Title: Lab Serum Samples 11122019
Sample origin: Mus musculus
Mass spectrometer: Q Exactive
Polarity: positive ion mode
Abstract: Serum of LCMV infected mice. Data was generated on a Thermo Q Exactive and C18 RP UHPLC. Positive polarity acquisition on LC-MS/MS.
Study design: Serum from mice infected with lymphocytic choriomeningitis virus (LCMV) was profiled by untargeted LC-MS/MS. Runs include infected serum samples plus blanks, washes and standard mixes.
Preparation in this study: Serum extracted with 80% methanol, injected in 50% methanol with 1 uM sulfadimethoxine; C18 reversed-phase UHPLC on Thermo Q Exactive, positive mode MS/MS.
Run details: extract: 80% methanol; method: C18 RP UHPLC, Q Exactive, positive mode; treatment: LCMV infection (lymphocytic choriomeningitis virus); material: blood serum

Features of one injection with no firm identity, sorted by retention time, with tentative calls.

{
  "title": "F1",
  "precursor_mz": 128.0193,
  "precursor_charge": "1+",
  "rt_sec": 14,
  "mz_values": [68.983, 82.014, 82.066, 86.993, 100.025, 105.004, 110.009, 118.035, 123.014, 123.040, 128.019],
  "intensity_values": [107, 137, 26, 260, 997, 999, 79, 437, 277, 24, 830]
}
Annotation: Probably not a sample metabolite as such: magnesium adduct ion, MgC3H6NO3+.

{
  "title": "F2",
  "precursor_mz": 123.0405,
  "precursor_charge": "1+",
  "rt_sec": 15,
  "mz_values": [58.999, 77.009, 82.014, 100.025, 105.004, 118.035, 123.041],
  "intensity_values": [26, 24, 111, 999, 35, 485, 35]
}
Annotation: Probably not a sample metabolite as such: magnesium adduct ion, MgC4H7N2O+.

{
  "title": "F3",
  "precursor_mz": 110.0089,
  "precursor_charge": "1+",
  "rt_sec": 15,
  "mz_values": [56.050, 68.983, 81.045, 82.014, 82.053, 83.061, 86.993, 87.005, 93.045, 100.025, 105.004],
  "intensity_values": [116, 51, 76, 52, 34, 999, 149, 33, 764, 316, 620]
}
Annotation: Probably not a sample metabolite as such: magnesium adduct ion, MgC3H4NO2+.

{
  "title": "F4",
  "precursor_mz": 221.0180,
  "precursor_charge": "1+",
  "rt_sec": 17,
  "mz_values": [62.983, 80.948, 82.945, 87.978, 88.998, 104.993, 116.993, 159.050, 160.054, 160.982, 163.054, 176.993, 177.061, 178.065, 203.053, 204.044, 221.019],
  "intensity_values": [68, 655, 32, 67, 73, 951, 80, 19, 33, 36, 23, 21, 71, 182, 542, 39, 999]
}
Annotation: Ion formula C5H11NaO6P+; adduct and structure open. Possibly formed in the source. Some main peaks are unassigned, so the spectrum may be mixed.

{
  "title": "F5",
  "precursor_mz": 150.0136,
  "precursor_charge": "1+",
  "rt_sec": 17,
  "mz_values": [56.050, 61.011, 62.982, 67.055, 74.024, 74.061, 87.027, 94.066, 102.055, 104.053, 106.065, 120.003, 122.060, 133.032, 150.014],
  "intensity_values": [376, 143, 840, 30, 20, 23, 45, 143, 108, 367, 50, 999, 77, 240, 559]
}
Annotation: Losses from the precursor: CH2O to 120.003.

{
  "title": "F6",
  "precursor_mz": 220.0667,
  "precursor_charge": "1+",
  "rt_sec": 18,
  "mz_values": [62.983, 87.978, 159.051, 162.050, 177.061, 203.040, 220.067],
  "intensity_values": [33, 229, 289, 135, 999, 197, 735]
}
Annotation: Losses from the precursor: NH3 to 203.040, HNCO to 177.061.

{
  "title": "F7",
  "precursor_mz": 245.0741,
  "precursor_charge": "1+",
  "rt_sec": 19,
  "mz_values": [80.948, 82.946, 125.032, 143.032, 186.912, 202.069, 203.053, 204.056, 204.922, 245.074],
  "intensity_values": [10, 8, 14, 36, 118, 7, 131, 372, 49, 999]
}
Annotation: Best ion formula, uncertain: C7H14N2NaO6+.

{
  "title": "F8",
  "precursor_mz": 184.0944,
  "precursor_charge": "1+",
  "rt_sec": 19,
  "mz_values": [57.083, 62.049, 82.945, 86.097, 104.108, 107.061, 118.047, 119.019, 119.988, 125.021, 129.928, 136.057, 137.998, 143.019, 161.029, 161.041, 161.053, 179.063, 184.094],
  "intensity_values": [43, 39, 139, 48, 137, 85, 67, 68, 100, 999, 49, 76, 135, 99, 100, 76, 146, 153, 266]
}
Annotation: [M+Na]+ of C7H15NO3, probably Carnitine, C[N+](C)(C)CC(O)CC(=O)O.
Assigned peaks: 86.097: C5H12N+ (loss of C2H3NaO3); 104.108: C5H14NO+ choline; 125.021: C4H6NaO3+ (loss of C3H9N); 184.094: C7H15NNaO3+ precursor
Structure candidates for C7H16NO3 [M+Na]+, most likely first: Carnitine, C[N+](C)(C)CC(O)CC(=O)O (0.76); something else (0.24)
